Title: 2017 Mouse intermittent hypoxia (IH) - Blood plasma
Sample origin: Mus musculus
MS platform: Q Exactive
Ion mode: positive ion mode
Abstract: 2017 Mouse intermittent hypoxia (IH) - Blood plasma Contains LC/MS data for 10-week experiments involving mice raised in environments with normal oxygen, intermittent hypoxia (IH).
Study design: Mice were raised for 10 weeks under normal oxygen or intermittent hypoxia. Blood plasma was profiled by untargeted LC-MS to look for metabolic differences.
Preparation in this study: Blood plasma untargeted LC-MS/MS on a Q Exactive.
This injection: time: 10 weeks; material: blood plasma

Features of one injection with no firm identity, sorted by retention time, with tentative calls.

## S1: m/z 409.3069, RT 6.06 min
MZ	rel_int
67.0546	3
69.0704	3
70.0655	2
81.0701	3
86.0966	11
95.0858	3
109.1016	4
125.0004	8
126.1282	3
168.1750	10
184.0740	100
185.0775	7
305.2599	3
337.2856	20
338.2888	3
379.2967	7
Small ions: 168.1750 C11H22N+, 86.0966 C5H12N+.

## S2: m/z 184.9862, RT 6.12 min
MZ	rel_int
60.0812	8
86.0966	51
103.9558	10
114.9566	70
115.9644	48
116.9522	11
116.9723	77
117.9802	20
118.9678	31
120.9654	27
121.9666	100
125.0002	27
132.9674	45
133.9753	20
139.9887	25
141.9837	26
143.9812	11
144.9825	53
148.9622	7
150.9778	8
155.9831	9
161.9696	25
Likely inorganic or metal-containing ion. Confidence 0.80.

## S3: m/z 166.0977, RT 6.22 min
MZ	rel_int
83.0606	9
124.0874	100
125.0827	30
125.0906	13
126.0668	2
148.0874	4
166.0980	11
Likely formula C8H11N3O ([M+H]+, ion C8H12N3O+). Confidence 0.89.
Annotated peaks: 83.0606 C4H7N2+ (loss of C4H5NO) | 124.0874 C6H10N3+ (loss of C2H2O) | 148.0874 C8H10N3+ (loss of H2O) | 166.0980 C8H12N3O+ precursor
Ranked candidates for C8H11N3O [M+H]+: N-(2,5-dimethylpyrimidin-4-yl)acetamide, CC(=O)Nc1nc(C)ncc1C (in silico) (0.09) | CC(=O)Nc1cnc(C)nc1C (in silico) (0.04) | CC(=O)Nc1nc(C)cnc1C (in silico) (0.04) | something else (0.83)
